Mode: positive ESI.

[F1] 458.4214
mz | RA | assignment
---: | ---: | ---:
441.2644 | 14 | 
440.3760 | 12 | 
326.3107 | 3 | 
325.3104 | 100 | C21H41O2+
174.1479 | 63 | C9H20NO2+
156.1206 | 7 | 
Call: Best ion formula, uncertain: C27H56NO4+. Elutes at 15.1 min.

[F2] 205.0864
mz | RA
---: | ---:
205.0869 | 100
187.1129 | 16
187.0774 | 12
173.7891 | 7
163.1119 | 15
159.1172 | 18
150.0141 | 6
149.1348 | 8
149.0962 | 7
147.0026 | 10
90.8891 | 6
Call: Best ion formula, uncertain: C12H13O3+. This scan alone may not settle the call. Elutes at 15.2 min.

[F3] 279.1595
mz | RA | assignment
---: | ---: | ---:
279.1559 | 5 | 
149.0238 | 100 | C8H5O3+
Call: Likely formula C16H22O4 ([M+H]+, ion C16H23O4+). Class: Benzene and substituted derivatives. Elutes at 15.8 min.
Candidates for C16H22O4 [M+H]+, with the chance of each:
Dibutyl phthalate, CCCCOC(=O)c1ccccc1C(=O)OCCCC (0.30)
Diisobutyl phthalate, CC(C)COC(=O)c1ccccc1C(=O)OCC(C)C (0.05)
Octyl hydrogen phthalate, CCCCCCCCOC(=O)c1ccccc1C(=O)O (0.04)
other (0.61)

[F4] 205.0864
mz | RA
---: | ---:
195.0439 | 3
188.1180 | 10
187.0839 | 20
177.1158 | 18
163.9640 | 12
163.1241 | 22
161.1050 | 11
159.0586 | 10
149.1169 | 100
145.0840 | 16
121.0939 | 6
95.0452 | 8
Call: Composition C12H13O3+; not identified further. This scan alone may not settle the call. Some main peaks are unassigned, so the spectrum may be mixed. Elutes at 14.7 min.

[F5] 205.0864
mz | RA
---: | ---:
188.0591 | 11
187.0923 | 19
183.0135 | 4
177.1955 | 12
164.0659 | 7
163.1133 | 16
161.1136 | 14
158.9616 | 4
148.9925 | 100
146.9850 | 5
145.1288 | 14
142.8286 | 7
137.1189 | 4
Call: Best ion formula, uncertain: C12H13O3+. This scan alone may not settle the call. Some main peaks are unassigned, so the spectrum may be mixed. Elutes at 15.1 min.

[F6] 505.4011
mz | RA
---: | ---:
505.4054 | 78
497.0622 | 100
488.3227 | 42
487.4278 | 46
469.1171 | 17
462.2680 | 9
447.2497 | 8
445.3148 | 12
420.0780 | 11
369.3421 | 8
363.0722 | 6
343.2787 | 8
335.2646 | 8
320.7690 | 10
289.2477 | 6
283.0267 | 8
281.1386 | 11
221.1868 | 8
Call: Best ion formula, uncertain: C30H53N2O4+. This scan alone may not settle the call. Some main peaks are unassigned, so the spectrum may be mixed. Elutes at 15.2 min.

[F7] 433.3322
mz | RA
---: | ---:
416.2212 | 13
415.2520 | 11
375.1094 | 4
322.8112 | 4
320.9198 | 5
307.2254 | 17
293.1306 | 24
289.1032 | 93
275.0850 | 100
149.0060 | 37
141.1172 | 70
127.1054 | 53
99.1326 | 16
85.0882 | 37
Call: Best ion formula, uncertain: C27H45O4+. This scan alone may not settle the call. Some main peaks are unassigned, so the spectrum may be mixed. Elutes at 15.3 min.

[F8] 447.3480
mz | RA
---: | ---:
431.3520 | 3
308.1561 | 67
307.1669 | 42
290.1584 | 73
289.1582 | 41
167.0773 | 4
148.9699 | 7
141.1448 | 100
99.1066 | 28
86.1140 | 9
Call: Best ion formula, uncertain: C28H47O4+. This scan alone may not settle the call. Some main peaks are unassigned, so the spectrum may be mixed. Elutes at 14.8 min.

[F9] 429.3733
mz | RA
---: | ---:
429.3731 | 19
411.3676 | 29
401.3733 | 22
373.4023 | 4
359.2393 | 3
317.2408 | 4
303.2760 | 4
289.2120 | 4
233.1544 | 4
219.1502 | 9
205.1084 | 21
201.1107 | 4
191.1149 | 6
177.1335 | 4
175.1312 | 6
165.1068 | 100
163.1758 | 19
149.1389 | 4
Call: Composition C29H49O2+; not identified further. This scan alone may not settle the call. Some main peaks are unassigned, so the spectrum may be mixed. Elutes at 15.7 min.

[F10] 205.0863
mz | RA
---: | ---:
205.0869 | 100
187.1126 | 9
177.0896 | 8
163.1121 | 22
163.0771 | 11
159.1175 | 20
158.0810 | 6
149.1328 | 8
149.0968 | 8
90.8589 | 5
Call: Best ion formula, uncertain: C12H13O3+. This scan alone may not settle the call. Elutes at 15.4 min.

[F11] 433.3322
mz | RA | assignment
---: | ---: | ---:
351.1550 | 4 | 
241.1234 | 7 | 
210.9512 | 5 | 
208.9532 | 4 | 
149.0237 | 100 | C8H5O3+
98.9843 | 27 | 
Call: Best ion formula, uncertain: C27H45O4+. Elutes at 15.5 min.
Candidates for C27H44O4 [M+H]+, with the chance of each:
2-O-decyl 1-O-nonyl benzene-1,2-dicarboxylate, CCCCCCCCCCOC(=O)c1ccccc1C(=O)OCCCCCCCCC (0.16)
other (0.84)

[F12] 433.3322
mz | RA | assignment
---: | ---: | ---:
149.0239 | 100 | C8H5O3+
115.0977 | 11 | 
98.9843 | 21 | 
Call: Best ion formula, uncertain: C27H45O4+. Elutes at 15.3 min.
Candidates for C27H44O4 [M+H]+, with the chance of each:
2-O-decyl 1-O-nonyl benzene-1,2-dicarboxylate, CCCCCCCCCCOC(=O)c1ccccc1C(=O)OCCCCCCCCC (0.16)
other (0.84)

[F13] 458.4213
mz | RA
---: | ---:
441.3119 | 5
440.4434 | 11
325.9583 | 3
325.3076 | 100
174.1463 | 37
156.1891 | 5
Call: Composition C27H56NO4+; not identified further. This scan alone may not settle the call. Elutes at 14.9 min.

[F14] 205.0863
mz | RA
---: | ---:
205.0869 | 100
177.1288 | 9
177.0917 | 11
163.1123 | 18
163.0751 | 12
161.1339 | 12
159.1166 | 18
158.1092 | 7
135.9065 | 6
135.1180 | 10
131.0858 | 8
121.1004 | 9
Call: Best ion formula, uncertain: C12H13O3+. This scan alone may not settle the call. Elutes at 15.8 min.

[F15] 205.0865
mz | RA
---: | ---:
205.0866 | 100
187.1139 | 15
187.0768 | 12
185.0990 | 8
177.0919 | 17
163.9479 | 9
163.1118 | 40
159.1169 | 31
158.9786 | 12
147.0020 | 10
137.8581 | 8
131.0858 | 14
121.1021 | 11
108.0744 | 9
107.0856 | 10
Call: Best ion formula, uncertain: C12H13O3+. This scan alone may not settle the call. Elutes at 14.9 min.

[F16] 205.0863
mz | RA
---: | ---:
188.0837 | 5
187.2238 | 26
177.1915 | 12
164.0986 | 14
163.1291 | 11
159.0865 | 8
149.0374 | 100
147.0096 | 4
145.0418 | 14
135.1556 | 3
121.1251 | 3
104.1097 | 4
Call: Composition C12H13O3+; not identified further. This scan alone may not settle the call. Elutes at 15.9 min.

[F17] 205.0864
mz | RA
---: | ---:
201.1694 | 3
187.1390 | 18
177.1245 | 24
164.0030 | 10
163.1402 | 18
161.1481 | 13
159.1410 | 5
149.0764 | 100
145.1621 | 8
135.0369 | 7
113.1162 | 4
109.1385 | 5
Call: Best ion formula, uncertain: C12H13O3+. This scan alone may not settle the call. Some main peaks are unassigned, so the spectrum may be mixed. Elutes at 15.3 min.

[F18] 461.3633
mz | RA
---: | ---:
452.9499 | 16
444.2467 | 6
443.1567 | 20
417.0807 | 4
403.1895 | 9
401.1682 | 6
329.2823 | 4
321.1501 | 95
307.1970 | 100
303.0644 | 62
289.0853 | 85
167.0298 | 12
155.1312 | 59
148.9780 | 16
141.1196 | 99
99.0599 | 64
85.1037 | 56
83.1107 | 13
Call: Composition C29H49O4+; not identified further. This scan alone may not settle the call. Some main peaks are unassigned, so the spectrum may be mixed. Elutes at 15.6 min.

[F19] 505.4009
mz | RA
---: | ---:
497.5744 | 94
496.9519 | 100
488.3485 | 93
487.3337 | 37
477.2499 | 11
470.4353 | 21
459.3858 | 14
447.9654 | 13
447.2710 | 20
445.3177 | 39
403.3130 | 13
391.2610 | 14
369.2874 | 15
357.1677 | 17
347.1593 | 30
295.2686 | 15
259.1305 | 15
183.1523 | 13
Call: Best ion formula, uncertain: C30H53N2O4+. This scan alone may not settle the call. Some main peaks are unassigned, so the spectrum may be mixed. Elutes at 15.6 min.

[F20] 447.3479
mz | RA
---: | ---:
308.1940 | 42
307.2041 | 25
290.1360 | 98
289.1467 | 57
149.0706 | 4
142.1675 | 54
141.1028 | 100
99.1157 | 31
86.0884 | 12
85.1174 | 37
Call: Best ion formula, uncertain: C28H47O4+. This scan alone may not settle the call. Some main peaks are unassigned, so the spectrum may be mixed. Elutes at 15.2 min.

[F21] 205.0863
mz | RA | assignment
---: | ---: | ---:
187.8842 | 4 | 
187.1831 | 18 | 
178.1117 | 5 | 
177.1986 | 16 | 
164.1255 | 6 | 
163.1523 | 12 | 
159.0781 | 16 | 
149.0967 | 100 | C10H13O+
145.1073 | 21 | 
143.9987 | 4 | 
135.1309 | 13 | 
109.0337 | 3 | 
Call: Best ion formula, uncertain: C12H13O3+. Elutes at 15.4 min.
Candidates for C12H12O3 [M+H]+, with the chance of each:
CC(C=O)=Cc1ccc(C=C(C)C=O)o1 (0.11)
4-ethyl-7-methoxycoumarin, CCc1cc(=O)oc2cc(OC)ccc12 (0.10)
4-ethyl-8-hydroxy-3-methylchromen-2-one, CCc1c(C)c(=O)oc2c(O)cccc12 (0.06)
other (0.73)

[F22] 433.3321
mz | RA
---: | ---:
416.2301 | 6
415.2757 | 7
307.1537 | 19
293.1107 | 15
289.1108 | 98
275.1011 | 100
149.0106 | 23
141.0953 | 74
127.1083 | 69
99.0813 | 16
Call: Best ion formula, uncertain: C27H45O4+. This scan alone may not settle the call. Some main peaks are unassigned, so the spectrum may be mixed. Elutes at 14.8 min.

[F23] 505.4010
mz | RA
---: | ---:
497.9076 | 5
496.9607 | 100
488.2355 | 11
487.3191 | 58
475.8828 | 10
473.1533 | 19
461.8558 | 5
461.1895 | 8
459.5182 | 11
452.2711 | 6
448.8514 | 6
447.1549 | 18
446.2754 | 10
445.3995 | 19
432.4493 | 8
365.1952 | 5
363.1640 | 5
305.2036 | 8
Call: Best ion formula, uncertain: C30H53N2O4+. This scan alone may not settle the call. Some main peaks are unassigned, so the spectrum may be mixed. Elutes at 15.8 min.

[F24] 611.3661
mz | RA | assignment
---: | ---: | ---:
555.3035 | 20 | C36H44O3P+
499.2410 | 100 | C32H36O3P+
443.1786 | 14 | C28H28O3P+
Call: Best ion formula, uncertain: C40H52O3P+. Class: Benzene and substituted derivatives. Elutes at 15.8 min.
Candidates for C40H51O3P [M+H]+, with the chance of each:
CC(C)(C)c1ccc(OP(Oc2ccc(-c3ccccc3)cc2)Oc2ccc(C(C)(C)C)cc2C(C)(C)C)c(C(C)(C)C)c1 (in silico) (0.10)
other (0.90)

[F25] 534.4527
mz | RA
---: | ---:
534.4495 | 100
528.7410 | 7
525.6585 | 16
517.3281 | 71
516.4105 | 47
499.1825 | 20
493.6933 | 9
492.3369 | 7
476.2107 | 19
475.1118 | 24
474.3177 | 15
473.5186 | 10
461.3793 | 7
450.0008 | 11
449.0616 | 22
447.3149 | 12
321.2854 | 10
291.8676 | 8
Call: Best ion formula, uncertain: C33H60NO4+. This scan alone may not settle the call. Some main peaks are unassigned, so the spectrum may be mixed. Elutes at 15.3 min.

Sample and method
Acquired on: LTQ Velos ETD
This injection: run type: pooled QC; method: LC-MS/MS lipidomics, positive mode
Dataset: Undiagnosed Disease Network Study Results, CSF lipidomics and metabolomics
